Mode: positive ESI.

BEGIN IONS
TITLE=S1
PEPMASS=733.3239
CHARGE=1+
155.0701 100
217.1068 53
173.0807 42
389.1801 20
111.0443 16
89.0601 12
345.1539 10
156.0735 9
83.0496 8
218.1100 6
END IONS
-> Tentative formulas, best first: C32H54NaO17+, score 0.22; C34H53O17+, score 0.15; C41H49O12+, score 0.10. Low-mass fragments fit 111.0443 C6H7O2+, 89.0601 C4H9O2+, 83.0496 C5H7O+. tR 4.3 min.

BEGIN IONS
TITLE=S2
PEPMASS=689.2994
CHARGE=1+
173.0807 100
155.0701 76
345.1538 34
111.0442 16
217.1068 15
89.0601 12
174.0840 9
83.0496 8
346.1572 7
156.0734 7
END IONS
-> Best ion formula, uncertain: C32H49O16+. Confidence 0.68. tR 4.3 min.
Ranked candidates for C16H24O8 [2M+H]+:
- 1,4,11,14-tetraoxacycloicosane-5,10,15,20-tetrone, O=C1CCCCC(=O)OCCOC(=O)CCCCC(=O)OCCO1: 0.30
- not listed: 0.70

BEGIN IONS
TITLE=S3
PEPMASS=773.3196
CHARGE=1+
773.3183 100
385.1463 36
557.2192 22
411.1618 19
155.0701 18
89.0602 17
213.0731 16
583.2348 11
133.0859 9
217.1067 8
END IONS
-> Best ion formula, uncertain: C34H54NaO18+. Confidence 0.69. tR 4.3 min.
Ranked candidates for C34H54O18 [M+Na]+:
- O=C(CCCCC(=O)OCCOC(=O)CCCCC(=O)OCCOC(=O)CCCCC(=O)OCCOC(=O)CCCCC(=O)OCCO)OCCO (in silico): 0.10
- not listed: 0.90

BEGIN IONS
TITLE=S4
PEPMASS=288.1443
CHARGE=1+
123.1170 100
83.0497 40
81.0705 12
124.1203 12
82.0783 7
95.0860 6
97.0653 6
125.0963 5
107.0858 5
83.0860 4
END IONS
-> Best ion formula, uncertain: C13H22NO6+. Confidence 0.51. tR 4.2 min.

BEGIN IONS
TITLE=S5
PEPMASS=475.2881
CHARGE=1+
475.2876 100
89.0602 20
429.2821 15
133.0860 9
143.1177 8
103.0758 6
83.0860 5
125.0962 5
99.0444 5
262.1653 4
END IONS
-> Best ion formula, uncertain: C22H44NaO9+. Another ion of the same compound would help confirm this. Confidence 0.63. tR 4.3 min.

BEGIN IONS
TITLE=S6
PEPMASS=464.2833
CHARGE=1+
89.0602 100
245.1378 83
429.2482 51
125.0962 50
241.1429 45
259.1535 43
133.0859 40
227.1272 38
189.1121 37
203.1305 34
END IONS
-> Best ion formula, uncertain: C22H42NO9+. A better scan would help confirm this. Confidence 0.82. tR 4.2 min.

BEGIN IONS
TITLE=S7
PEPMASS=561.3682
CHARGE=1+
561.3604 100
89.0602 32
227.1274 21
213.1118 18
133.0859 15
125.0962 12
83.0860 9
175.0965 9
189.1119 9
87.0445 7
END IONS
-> Low-mass fragments fit 125.0962 C8H13O+, 89.0602 C4H9O2+, 87.0445 C4H7O2+, 83.0860 C6H11+. tR 4.4 min.

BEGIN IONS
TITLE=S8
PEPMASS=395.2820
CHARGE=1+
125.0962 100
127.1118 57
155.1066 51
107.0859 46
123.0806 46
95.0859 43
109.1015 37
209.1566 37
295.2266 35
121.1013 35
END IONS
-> Tentative formulas, best first: C20H43O5S+, score 0.19; C22H40N2O2P+, score 0.09. Low-mass fragments fit 127.1118 C8H15O+, 125.0962 C8H13O+, 123.0806 C8H11O+, 121.1013 C9H13+, 109.1015 C8H13+, 107.0859 C8H11+, 95.0859 C7H11+. tR 4.2 min.

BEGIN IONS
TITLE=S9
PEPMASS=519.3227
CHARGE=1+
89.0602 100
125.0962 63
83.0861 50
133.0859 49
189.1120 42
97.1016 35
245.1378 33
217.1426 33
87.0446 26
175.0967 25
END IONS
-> Low-mass fragments fit 125.0962 C8H13O+, 97.1016 C7H13+, 89.0602 C4H9O2+, 87.0446 C4H7O2+, 83.0861 C6H11+. tR 4.3 min.

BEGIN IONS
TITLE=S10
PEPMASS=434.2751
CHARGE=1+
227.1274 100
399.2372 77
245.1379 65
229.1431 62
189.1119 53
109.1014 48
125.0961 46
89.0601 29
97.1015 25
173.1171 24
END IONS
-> Ion C21H40NO8+, likely [M+NH4]+ of C21H36O8; structure open. Confidence 0.99. tR 4.3 min.

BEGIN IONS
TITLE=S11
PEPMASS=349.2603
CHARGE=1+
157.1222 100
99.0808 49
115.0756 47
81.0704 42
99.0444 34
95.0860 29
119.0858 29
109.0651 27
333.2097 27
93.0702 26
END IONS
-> Low-mass fragments fit 119.0858 C9H11+, 115.0756 C6H11O2+, 109.0651 C7H9O+, 99.0808 C6H11O+, 99.0444 C5H7O2+, 95.0860 C7H11+, 93.0702 C7H9+, 81.0704 C6H9+. tR 4.2 min.

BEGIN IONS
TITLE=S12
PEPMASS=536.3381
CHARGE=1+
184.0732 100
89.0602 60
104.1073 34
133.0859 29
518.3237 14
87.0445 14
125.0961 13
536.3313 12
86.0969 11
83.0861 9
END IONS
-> Low-mass fragments fit 125.0961 C8H13O+, 104.1073 C5H14NO+, 89.0602 C4H9O2+, 87.0445 C4H7O2+, 86.0969 C5H12N+, 83.0861 C6H11+. tR 4.3 min.

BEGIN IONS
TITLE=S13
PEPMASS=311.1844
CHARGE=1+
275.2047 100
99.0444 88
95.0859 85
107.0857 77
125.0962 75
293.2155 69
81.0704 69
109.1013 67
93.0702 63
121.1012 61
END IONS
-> Ion formula C17H27O5+; adduct and structure open. A better scan would help confirm this. Confidence 0.96. tR 4.4 min.

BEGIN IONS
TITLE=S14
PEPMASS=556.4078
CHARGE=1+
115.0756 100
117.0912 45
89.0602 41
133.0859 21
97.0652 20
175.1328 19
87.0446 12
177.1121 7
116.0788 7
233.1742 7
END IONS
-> Ion C27H58NO10+, likely [M+NH4]+ of C27H54O10; structure open. A better scan would help confirm this. Confidence 0.82. tR 4.4 min.

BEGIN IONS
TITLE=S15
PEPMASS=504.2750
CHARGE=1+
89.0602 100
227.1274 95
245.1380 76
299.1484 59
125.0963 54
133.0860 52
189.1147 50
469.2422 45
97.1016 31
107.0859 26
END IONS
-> Low-mass fragments fit 125.0963 C8H13O+, 107.0859 C8H11+, 97.1016 C7H13+, 89.0602 C4H9O2+. tR 4.2 min.

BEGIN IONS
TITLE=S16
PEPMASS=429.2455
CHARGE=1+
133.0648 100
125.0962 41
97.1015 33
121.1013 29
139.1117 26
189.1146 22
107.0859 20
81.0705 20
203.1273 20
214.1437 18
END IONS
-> Low-mass fragments fit 125.0962 C8H13O+, 121.1013 C9H13+, 107.0859 C8H11+, 97.1015 C7H13+, 81.0705 C6H9+. tR 4.2 min.

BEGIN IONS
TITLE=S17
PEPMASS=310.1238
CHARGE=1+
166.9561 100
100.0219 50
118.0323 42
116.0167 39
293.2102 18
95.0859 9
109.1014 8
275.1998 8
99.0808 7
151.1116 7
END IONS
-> Low-mass fragments fit 109.1014 C8H13+, 99.0808 C6H11O+, 95.0859 C7H11+. tR 4.2 min.

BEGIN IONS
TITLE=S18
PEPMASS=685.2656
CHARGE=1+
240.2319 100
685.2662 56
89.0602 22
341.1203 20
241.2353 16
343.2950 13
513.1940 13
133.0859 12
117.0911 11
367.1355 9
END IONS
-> Ion formula C30H46NaO16+; adduct and structure open. Another ion of the same compound would help confirm this. tR 4.3 min.

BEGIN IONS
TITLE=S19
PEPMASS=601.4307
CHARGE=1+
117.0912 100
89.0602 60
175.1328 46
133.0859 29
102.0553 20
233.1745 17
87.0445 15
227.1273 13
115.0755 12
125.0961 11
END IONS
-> Low-mass fragments fit 125.0961 C8H13O+, 117.0912 C6H13O2+, 115.0755 C6H11O2+, 102.0553 C4H8NO2+, 89.0602 C4H9O2+, 87.0445 C4H7O2+. tR 4.3 min.

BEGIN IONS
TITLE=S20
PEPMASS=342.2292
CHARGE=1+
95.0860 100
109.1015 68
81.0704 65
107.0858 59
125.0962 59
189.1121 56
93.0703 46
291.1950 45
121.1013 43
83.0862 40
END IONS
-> Best ion formula, uncertain: C18H32NO5+. Confidence 0.74. tR 4.2 min.

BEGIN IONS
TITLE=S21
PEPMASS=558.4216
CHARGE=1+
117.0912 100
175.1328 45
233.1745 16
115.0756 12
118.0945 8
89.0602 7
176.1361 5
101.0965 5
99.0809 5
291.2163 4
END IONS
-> Tentatively PPG (9), CC(O)COC(C)COC(C)COC(C)COC(C)COC(C)COC(C)COC(C)COC(C)CO (C27H56O10, [M+NH4]+). Likely class: Organooxygen compounds. Confidence 0.67. tR 4.2 min.
Ranked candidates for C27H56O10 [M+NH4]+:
- PPG (9), CC(O)COC(C)COC(C)COC(C)COC(C)COC(C)COC(C)COC(C)COC(C)CO: 0.67
- not listed: 0.33

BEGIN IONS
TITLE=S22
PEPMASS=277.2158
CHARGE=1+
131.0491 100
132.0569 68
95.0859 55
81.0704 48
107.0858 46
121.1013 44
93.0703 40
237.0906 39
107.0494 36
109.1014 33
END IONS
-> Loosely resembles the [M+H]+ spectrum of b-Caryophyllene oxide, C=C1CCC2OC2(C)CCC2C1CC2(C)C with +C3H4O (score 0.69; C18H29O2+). Tentative formulas, best first: C18H29O2+, score 0.80. Low-mass fragments fit 121.1013 C9H13+, 109.1014 C8H13+, 107.0858 C8H11+, 107.0494 C7H7O+, 95.0859 C7H11+, 93.0703 C7H9+, 81.0704 C6H9+. tR 4.4 min.

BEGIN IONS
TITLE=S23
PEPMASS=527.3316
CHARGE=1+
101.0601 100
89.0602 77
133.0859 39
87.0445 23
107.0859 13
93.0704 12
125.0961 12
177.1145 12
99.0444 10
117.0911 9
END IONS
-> Ion C30H48NaO6+, likely [M+Na]+ of C30H48O6; structure open. A better scan would help confirm this. Confidence 0.81. tR 4.4 min.

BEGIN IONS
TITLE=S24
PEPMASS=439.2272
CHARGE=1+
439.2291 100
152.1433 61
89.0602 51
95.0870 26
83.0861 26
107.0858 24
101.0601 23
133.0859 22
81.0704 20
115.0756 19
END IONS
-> Low-mass fragments fit 152.1433 C10H18N+, 115.0756 C6H11O2+, 107.0858 C8H11+, 101.0601 C5H9O2+, 89.0602 C4H9O2+, 83.0861 C6H11+, 81.0704 C6H9+. tR 4.3 min.

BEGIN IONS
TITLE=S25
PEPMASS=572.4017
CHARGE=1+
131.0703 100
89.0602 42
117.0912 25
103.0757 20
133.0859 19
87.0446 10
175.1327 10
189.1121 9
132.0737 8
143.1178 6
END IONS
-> Ion C27H58NO11+, likely [M+NH4]+ of C27H54O11; structure open. A better scan would help confirm this. Confidence 0.81. tR 4.3 min.

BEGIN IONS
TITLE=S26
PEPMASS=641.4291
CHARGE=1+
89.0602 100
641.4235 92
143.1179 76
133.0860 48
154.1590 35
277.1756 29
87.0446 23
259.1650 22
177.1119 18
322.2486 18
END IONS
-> Low-mass fragments fit 154.1590 C10H20N+, 89.0602 C4H9O2+, 87.0446 C4H7O2+. tR 4.2 min.

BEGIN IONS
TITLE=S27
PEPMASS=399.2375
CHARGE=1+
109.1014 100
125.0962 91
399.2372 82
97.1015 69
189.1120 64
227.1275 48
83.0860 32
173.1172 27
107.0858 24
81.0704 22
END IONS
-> Ion C21H35O7+, likely [M+H]+ of C21H34O7; structure open. Confidence 0.72. tR 4.3 min.

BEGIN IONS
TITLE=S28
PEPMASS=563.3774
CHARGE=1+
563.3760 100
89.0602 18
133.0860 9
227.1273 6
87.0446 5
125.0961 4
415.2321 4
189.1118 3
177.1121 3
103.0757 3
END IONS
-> Tentatively PPG (9), CC(O)COC(C)COC(C)COC(C)COC(C)COC(C)COC(C)COC(C)COC(C)CO (C27H56O10, [M+Na]+). Likely class: Organooxygen compounds. Another ion of the same compound would help confirm this. Confidence 0.60. tR 4.3 min.

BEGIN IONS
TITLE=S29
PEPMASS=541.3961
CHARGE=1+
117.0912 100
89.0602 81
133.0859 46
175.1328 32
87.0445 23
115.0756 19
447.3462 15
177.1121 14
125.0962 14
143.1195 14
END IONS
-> Tentatively PPG (9), CC(O)COC(C)COC(C)COC(C)COC(C)COC(C)COC(C)COC(C)COC(C)CO or a related isomer (C27H56O10, [M+H]+). Confidence 0.66. tR 4.3 min.
Ranked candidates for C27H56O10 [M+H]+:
- PPG (9), CC(O)COC(C)COC(C)COC(C)COC(C)COC(C)COC(C)COC(C)COC(C)CO: 0.32
- not listed: 0.68

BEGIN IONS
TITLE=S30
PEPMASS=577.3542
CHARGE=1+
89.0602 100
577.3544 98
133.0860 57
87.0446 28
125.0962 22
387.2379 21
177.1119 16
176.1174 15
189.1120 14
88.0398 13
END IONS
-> Ion formula C40H46N2Na+; adduct and structure open. Another ion of the same compound would help confirm this. Much of the strong signal is not assigned to this ion. tR 4.2 min.

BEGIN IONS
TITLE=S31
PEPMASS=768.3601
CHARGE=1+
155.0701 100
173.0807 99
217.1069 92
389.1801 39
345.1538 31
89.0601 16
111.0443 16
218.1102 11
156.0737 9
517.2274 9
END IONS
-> Low-mass fragments fit 111.0443 C6H7O2+, 89.0601 C4H9O2+. tR 4.3 min.

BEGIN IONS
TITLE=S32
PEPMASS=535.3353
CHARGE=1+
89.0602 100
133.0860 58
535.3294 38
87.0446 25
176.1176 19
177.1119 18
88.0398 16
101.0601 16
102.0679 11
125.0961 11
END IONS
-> Low-mass fragments fit 125.0961 C8H13O+, 101.0601 C5H9O2+, 89.0602 C4H9O2+, 88.0398 C3H6NO2+, 87.0446 C4H7O2+. tR 4.2 min.

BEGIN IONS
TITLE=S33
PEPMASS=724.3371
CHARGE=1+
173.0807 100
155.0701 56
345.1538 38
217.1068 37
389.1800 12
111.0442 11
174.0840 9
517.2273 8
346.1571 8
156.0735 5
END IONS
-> Ion C32H54NO17+, likely [M+NH4]+ of C32H50O17; structure open. Likely class: Carboxylic acids and derivatives. Confidence 0.77. tR 4.3 min.

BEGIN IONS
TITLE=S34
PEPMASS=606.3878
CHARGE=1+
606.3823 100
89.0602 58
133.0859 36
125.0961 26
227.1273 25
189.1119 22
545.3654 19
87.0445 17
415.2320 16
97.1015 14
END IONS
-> Low-mass fragments fit 125.0961 C8H13O+, 97.1015 C7H13+, 89.0602 C4H9O2+, 87.0445 C4H7O2+. tR 4.3 min.

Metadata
Organism or sample type: Homo sapiens
Instrument: Q Exactive
Preparation in this study: Swab extracts analysed by LC-MS/MS on a Q Exactive.
Study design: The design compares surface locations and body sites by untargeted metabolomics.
Material: skin swab
Title: MS Human habitat Group 3
MassIVE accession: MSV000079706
